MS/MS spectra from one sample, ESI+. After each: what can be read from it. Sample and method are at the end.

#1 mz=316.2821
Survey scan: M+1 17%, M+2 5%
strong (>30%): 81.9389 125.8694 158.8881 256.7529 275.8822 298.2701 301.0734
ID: Tentative composition C18H38NO3+. Some main peaks are unassigned, so the spectrum may be mixed. Elutes at 430 s. Collision energy 10.

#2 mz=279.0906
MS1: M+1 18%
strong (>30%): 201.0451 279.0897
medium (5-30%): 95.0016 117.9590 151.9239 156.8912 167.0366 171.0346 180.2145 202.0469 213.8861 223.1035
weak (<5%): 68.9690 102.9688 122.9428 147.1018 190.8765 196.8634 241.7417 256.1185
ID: Precursor loses C6H6 to 201.0451. Formula: undetermined. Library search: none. Elutes at 428 s. Collision energy 10.

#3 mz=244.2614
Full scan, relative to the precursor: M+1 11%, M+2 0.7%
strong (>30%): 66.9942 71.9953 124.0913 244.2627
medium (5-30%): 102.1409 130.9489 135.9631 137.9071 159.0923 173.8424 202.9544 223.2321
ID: Tentative composition C15H34NO+. Some main peaks are unassigned, so the spectrum may be mixed. Elutes at 429 s. Collision energy 10.

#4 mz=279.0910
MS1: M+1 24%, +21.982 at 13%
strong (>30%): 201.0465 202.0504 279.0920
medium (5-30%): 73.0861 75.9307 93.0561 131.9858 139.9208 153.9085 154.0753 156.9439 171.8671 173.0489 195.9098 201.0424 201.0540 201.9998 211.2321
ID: Ion formula C18H16OP+; adduct and structure open. A better scan would help confirm this. Some main peaks are unassigned, so the spectrum may be mixed. Elutes at 424 s. Collision energy 10.

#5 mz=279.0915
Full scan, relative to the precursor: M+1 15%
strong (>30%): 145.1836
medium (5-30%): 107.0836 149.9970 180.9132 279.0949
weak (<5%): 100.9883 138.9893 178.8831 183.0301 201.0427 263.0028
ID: Ion formula C18H16OP+; adduct and structure open. A better scan would help confirm this. Some main peaks are unassigned, so the spectrum may be mixed. Elutes at 424 s. Collision energy 10.

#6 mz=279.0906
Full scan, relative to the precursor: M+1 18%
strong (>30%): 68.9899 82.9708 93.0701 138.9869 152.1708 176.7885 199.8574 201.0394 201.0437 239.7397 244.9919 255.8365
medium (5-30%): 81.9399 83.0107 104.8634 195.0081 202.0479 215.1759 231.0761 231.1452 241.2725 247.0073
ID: Precursor loses C6H6 to 201.0437. Formula: undetermined. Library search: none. Elutes at 427 s. Collision energy 10.

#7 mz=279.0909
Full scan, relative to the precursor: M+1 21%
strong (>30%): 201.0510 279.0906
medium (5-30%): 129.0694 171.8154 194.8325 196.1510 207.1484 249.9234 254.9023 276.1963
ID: Tentative composition C18H16OP+. Elutes at 426 s. Collision energy 10.

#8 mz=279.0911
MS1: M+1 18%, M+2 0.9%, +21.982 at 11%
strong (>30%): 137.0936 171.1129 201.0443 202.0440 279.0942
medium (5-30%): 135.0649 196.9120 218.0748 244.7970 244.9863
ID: [M+H]+ of C18H15OP; best candidate, uncertain: Triphenylphosphine oxide, O=P(c1ccccc1)(c1ccccc1)c1ccccc1. Some main peaks are unassigned, so the spectrum may be mixed. Elutes at 429 s. Collision energy 10.

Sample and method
Acquired on: Waters SYNAPT G2-S
